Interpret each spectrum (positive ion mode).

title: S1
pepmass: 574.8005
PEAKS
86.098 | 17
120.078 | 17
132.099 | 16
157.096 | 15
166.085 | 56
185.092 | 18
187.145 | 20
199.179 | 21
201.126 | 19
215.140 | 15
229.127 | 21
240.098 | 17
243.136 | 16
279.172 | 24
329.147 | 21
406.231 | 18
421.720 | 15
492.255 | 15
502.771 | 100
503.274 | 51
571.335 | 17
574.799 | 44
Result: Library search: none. Formula: undetermined. RT 230 s.

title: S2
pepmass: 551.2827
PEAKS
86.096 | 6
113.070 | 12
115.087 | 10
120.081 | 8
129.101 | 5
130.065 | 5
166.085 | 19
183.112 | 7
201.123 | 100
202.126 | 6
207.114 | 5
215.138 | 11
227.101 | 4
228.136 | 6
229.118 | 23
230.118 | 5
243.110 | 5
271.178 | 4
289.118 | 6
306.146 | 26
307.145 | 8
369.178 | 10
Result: Ion C25H39N6O8+, likely [M+H]+ of C25H38N6O8; structure open. Confidence 0.81. RT 225 s.
Assigned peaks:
m/z 86.096 C5H12N+
m/z 113.070 C5H9N2O+
m/z 115.087 C5H11N2O+
m/z 120.081 C8H10N+
m/z 129.101 C6H13N2O+
m/z 130.065 C9H8N+
m/z 166.085 C9H12NO2+
m/z 183.112 C9H15N2O2+
m/z 201.123 C9H17N2O3+
m/z 215.138 C10H19N2O3+

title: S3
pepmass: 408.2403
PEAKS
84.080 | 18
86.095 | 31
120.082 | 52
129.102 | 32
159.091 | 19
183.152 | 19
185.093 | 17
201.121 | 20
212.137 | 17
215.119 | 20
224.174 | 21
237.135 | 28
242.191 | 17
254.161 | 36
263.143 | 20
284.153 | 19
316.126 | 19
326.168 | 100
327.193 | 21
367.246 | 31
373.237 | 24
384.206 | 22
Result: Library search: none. Formula: undetermined. Fragments with one fitting formula: 159.091 C10H11N2+, 86.095 C5H12N+, 84.080 C5H10N+. Often a marker: 159.091 (tryptophan immonium), 86.095 (leucine or isoleucine immonium), 84.080 (lysine or pipecolate immonium); isomers are possible. RT 233 s.

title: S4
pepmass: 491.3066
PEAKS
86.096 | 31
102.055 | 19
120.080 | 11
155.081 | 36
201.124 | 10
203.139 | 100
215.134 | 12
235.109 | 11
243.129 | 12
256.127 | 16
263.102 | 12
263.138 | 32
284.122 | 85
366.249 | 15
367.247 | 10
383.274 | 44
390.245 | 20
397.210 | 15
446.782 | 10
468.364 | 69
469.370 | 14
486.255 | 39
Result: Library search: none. Formula: undetermined. Fragments with one fitting formula: 120.080 C8H10N+, 102.055 C4H8NO2+, 86.096 C5H12N+. Often a marker: 86.096 (leucine or isoleucine immonium); isomers are possible. RT 240 s.

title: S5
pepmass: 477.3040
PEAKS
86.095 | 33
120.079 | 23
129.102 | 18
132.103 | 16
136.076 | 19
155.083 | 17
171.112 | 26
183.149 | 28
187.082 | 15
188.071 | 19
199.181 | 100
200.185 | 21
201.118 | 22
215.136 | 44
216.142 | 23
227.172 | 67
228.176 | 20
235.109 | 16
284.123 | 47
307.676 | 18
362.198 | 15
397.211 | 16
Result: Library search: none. Formula: undetermined. Fragments with one fitting formula: 136.076 C8H10NO+, 129.102 C6H13N2O+, 86.095 C5H12N+. Often a marker: 136.076 (tyrosine immonium), 86.095 (leucine or isoleucine immonium); isomers are possible. RT 234 s.

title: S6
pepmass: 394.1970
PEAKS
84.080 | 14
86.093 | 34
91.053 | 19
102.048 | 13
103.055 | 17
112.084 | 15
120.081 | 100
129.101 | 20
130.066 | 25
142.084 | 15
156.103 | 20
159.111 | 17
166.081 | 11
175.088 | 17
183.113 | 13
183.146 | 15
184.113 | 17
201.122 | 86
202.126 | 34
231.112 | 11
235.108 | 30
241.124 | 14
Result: Tentatively Asp-Leu-Phe, CC(C)CC(NC(=O)C(N)CC(=O)O)C(=O)NC(Cc1ccccc1)C(=O)O or a related isomer (C19H27N3O6, [M+H]+). Confidence 0.51. RT 224 s.
Structure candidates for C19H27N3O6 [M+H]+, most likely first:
Asp-Phe-Leu, CC(C)CC(NC(=O)C(Cc1ccccc1)NC(=O)C(N)CC(=O)O)C(=O)O: 0.18
Leu-Asp-Phe, CC(C)CC(N)C(=O)NC(CC(=O)O)C(=O)NC(Cc1ccccc1)C(=O)O: 0.07
Asp-Leu-Phe, CC(C)CC(NC(=O)C(N)CC(=O)O)C(=O)NC(Cc1ccccc1)C(=O)O: 0.04
Asp-Phe-Ile, CCC(C)C(NC(=O)C(Cc1ccccc1)NC(=O)C(N)CC(=O)O)C(=O)O: 0.04
something else: 0.67
Assigned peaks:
m/z 84.080 C5H10N+
m/z 91.053 C7H7+
m/z 103.055 C8H7+
m/z 120.081 C8H10N+
m/z 129.101 C6H13N2O+
m/z 130.066 C9H8N+
m/z 159.111 C7H15N2O2+
m/z 166.081 C4H12N3O4+
m/z 183.113 C9H15N2O2+
m/z 201.122 C9H17N2O3+
m/z 231.112 C13H15N2O2+
m/z 235.108 C12H15N2O3+

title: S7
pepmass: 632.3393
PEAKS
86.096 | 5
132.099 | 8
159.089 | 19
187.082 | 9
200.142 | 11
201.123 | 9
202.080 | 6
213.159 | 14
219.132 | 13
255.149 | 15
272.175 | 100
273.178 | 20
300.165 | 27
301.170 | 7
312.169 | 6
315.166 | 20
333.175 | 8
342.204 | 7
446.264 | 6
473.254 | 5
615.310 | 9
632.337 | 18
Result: Tentative composition C30H46N7O8+. A better scan would help confirm this. Confidence 0.70. RT 235 s.
Assigned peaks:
m/z 86.096 C5H12N+
m/z 187.082 C6H11N4O3+
m/z 200.142 C14H18N+
m/z 201.123 C9H17N2O3+
m/z 213.159 C11H21N2O2+
m/z 219.132 C9H19N2O4+
m/z 255.149 C16H19N2O+
m/z 272.175 C16H22N3O+
m/z 312.169 C18H22N3O2+
m/z 315.166 C13H23N4O5+
m/z 333.175 C13H25N4O6+
m/z 615.310 C30H43N6O8+
m/z 632.337 precursor

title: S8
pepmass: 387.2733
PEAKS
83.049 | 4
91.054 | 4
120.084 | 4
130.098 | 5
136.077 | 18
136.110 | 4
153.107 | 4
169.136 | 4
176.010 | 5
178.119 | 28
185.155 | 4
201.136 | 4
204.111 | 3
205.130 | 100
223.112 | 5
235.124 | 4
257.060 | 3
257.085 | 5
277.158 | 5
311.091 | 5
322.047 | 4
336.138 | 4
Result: Tentative composition C20H36N4NaO2+. A better scan would help confirm this. Confidence 0.82. RT 245 s.
Assigned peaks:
m/z 91.054 C7H7+
m/z 178.119 C9H17NNaO+
m/z 205.130 C10H18N2NaO+

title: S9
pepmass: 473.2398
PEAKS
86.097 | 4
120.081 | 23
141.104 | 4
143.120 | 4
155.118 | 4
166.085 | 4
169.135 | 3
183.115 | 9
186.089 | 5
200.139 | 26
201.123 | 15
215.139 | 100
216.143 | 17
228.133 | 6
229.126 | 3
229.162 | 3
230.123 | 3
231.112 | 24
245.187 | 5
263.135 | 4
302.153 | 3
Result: Ion C24H33N4O6+, likely [M+H]+ of C24H32N4O6; structure open. Confidence 0.89. RT 243 s.
Structure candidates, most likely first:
CC(C)C(NC(=O)C1CCCN1C(=O)C(Cc1ccccc1)NC(=O)C1CCC(=O)N1)C(=O)O as [M+H]+ (in silico): 0.17
CC(C)C(NC(=O)C1CCCN1C(=O)C(Cc1ccccc1)NC(=O)C(N)CCC(=O)O)C(=O)O as [M+H-H2O]+ (in silico): 0.03
something else: 0.80
Assigned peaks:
m/z 120.081 C8H10N+
m/z 155.118 C8H15N2O+
m/z 166.085 C9H12NO2+
m/z 183.115 C14H15+
m/z 200.139 C9H18N3O2+
m/z 201.123 C9H17N2O3+
m/z 215.139 C10H19N2O3+
m/z 228.133 C10H18N3O3+
m/z 231.112 C13H15N2O2+
m/z 245.187 C12H25N2O3+

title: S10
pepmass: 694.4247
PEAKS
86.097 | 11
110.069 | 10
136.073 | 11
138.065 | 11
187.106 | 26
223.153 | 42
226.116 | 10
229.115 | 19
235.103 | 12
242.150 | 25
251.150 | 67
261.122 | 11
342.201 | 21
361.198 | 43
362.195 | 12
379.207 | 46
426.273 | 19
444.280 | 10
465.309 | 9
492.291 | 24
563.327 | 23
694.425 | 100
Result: Ion C32H56N9O8+, likely [M+H]+ of C32H55N9O8; structure open. Confidence 0.87. RT 231 s.
Assigned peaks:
m/z 86.097 C5H12N+
m/z 138.065 C6H8N3O+
m/z 251.150 C12H19N4O2+
m/z 261.122 C14H17N2O3+
m/z 694.425 precursor

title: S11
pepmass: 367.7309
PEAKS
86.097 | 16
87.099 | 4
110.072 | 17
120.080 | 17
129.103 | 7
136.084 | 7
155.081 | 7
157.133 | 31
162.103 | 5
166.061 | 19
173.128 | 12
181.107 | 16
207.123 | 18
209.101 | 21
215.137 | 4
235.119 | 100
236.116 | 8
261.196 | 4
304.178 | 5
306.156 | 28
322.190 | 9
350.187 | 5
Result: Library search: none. Formula: undetermined. Fragments with one fitting formula: 120.080 C8H10N+, 86.097 C5H12N+. Often a marker: 120.080 (phenylalanine immonium), 86.097 (leucine or isoleucine immonium); isomers are possible. RT 225 s.

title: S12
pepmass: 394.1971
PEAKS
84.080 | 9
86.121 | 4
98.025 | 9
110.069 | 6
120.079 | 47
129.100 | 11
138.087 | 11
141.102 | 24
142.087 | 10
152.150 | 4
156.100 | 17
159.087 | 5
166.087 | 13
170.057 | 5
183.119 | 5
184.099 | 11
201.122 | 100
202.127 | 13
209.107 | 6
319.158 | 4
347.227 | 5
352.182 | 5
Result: Tentatively Asp-Leu-Phe, CC(C)CC(NC(=O)C(N)CC(=O)O)C(=O)NC(Cc1ccccc1)C(=O)O or a related isomer (C19H27N3O6, [M+H]+). Likely class: Polypeptides. Confidence 0.52. RT 230 s.
Structure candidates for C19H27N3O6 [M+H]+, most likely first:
Asp-Leu-Phe, CC(C)CC(NC(=O)C(N)CC(=O)O)C(=O)NC(Cc1ccccc1)C(=O)O: 0.23
Asp-Ile-Phe, CCC(C)C(NC(=O)C(N)CC(=O)O)C(=O)NC(Cc1ccccc1)C(=O)O: 0.09
something else: 0.68
Assigned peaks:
m/z 84.080 C5H10N+
m/z 110.069 C5H8N3+
m/z 120.079 C8H10N+
m/z 138.087 C3H12N3O3+
m/z 141.102 C7H13N2O+
m/z 201.122 C9H17N2O3+
m/z 209.107 C14H13N2+

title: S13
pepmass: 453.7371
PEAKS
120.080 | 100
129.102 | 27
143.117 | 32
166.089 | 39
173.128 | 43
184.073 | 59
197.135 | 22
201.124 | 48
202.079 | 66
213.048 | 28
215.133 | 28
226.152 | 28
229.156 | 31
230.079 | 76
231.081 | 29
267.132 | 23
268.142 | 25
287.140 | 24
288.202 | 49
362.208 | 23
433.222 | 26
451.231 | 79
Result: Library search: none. Formula: undetermined. Fragments with one fitting formula: 129.102 C6H13N2O+. RT 226 s.

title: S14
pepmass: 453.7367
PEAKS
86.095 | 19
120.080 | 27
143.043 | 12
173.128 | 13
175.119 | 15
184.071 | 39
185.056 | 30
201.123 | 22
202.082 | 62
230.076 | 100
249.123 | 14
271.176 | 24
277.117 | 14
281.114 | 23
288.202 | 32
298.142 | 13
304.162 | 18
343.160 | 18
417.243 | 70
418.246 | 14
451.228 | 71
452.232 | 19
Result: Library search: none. Formula: undetermined. Fragments with one fitting formula: 143.043 C5H7N2O3+, 120.080 C8H10N+, 86.095 C5H12N+. Often a marker: 120.080 (phenylalanine immonium); isomers are possible. RT 232 s.

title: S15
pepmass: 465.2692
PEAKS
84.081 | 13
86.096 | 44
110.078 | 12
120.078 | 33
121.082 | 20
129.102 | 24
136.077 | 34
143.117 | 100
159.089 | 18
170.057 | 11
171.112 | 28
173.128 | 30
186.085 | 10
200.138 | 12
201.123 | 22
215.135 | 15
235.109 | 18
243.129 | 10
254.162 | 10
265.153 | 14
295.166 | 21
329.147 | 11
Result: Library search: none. Formula: undetermined. Fragments with one fitting formula: 129.102 C6H13N2O+, 86.096 C5H12N+, 84.081 C5H10N+. Often a marker: 86.096 (leucine or isoleucine immonium); isomers are possible. RT 222 s.

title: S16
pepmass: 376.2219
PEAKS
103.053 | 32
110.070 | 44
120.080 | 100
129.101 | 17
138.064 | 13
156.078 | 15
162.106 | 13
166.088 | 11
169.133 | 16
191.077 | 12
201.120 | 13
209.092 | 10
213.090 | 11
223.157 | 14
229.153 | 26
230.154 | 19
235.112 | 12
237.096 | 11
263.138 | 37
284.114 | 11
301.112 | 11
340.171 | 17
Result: Tentative composition C20H30N3O4+. Confidence 0.55. RT 224 s.
Structure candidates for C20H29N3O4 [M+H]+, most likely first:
Phe-Pro-Ile, CCC(C)C(NC(=O)C1CCCN1C(=O)C(N)Cc1ccccc1)C(=O)O: 0.15
Leu-Phe-Pro, CC(C)CC(N)C(=O)NC(Cc1ccccc1)C(=O)N1CCCC1C(=O)O: 0.03
something else: 0.82
Assigned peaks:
m/z 103.053 C8H7+
m/z 110.070 C5H8N3+
m/z 120.080 C8H10N+
m/z 129.101 C6H13N2O+
m/z 169.133 C9H17N2O+
m/z 209.092 C10H13N2O3+
m/z 213.090 C14H13O2+
m/z 229.153 C11H21N2O3+
m/z 230.154 C15H20NO+
m/z 235.112 C17H15O+
m/z 263.138 C14H19N2O3+

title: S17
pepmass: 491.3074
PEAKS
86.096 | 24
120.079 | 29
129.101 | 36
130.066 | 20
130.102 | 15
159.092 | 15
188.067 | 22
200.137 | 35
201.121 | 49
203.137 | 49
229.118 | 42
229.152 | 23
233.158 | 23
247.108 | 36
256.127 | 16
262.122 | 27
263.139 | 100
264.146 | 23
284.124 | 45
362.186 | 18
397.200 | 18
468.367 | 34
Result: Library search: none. Formula: undetermined. Fragments with one fitting formula: 86.096 C5H12N+. Often a marker: 86.096 (leucine or isoleucine immonium); isomers are possible. RT 229 s.

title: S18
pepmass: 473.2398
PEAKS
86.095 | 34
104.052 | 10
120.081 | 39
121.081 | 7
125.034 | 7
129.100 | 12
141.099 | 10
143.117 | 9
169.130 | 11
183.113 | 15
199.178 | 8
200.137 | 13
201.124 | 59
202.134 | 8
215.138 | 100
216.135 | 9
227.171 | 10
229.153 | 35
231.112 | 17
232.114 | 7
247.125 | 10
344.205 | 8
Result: Ion C24H33N4O6+, likely [M+H]+ of C24H32N4O6; structure open. Confidence 0.85. RT 237 s.
Structure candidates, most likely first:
CC(C)C(NC(=O)C1CCCN1C(=O)C(Cc1ccccc1)NC(=O)C1CCC(=O)N1)C(=O)O as [M+H]+ (in silico): 0.17
CC(C)C(NC(=O)C1CCCN1C(=O)C(Cc1ccccc1)NC(=O)C(N)CCC(=O)O)C(=O)O as [M+H-H2O]+ (in silico): 0.03
something else: 0.80
Assigned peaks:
m/z 120.081 C8H10N+
m/z 125.034 C5H5N2O2+
m/z 143.117 C7H15N2O+
m/z 183.113 C9H15N2O2+
m/z 199.178 C11H23N2O+
m/z 200.137 C9H18N3O2+
m/z 215.138 C10H19N2O3+
m/z 229.153 C11H21N2O3+
m/z 231.112 C13H15N2O2+

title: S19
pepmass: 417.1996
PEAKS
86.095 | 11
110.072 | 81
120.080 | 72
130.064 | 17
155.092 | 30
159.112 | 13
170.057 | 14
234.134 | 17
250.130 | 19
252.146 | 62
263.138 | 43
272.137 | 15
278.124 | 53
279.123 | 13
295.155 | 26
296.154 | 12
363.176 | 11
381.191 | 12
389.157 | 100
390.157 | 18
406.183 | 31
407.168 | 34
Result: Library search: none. Formula: undetermined. Fragments with one fitting formula: 120.080 C8H10N+. Often a marker: 120.080 (phenylalanine immonium); isomers are possible. RT 233 s.

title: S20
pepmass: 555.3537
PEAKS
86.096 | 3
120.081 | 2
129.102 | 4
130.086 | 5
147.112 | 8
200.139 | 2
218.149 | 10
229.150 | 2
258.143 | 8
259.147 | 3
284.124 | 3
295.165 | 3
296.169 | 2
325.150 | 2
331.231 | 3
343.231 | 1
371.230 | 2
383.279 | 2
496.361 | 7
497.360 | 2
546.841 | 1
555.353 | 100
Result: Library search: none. Formula: undetermined. Fragments with one fitting formula: 120.081 C8H10N+, 86.096 C5H12N+. Often a marker: 120.081 (phenylalanine immonium), 86.096 (leucine or isoleucine immonium); isomers are possible. RT 222 s.

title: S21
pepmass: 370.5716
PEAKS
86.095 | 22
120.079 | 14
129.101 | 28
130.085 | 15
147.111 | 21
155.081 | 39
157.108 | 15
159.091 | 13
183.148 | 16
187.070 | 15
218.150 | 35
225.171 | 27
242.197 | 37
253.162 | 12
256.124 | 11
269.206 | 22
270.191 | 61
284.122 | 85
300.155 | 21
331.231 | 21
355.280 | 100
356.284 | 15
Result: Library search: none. Formula: undetermined. Fragments with one fitting formula: 147.111 C6H15N2O2+, 86.095 C5H12N+. Often a marker: 86.095 (leucine or isoleucine immonium); isomers are possible. RT 221 s.

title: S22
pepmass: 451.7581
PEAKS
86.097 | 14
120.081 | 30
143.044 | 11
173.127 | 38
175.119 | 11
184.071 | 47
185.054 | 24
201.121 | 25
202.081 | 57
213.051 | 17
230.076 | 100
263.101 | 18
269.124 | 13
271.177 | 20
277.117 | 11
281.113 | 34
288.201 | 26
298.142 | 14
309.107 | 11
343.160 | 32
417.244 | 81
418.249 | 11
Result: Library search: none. Formula: undetermined. Fragments with one fitting formula: 143.044 C5H7N2O3+, 120.081 C8H10N+, 86.097 C5H12N+. Often a marker: 120.081 (phenylalanine immonium); isomers are possible. RT 231 s.

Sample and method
Organism: Homo sapiens
Acquired on: maXis
This injection: method: Bruker maXis Impact II, C18 reversed-phase LC-MS/MS; material: sputum; extract: ethyl acetate and methanol; clinical group: cystic fibrosis
Title: Longitudinal CF Sputum Samples
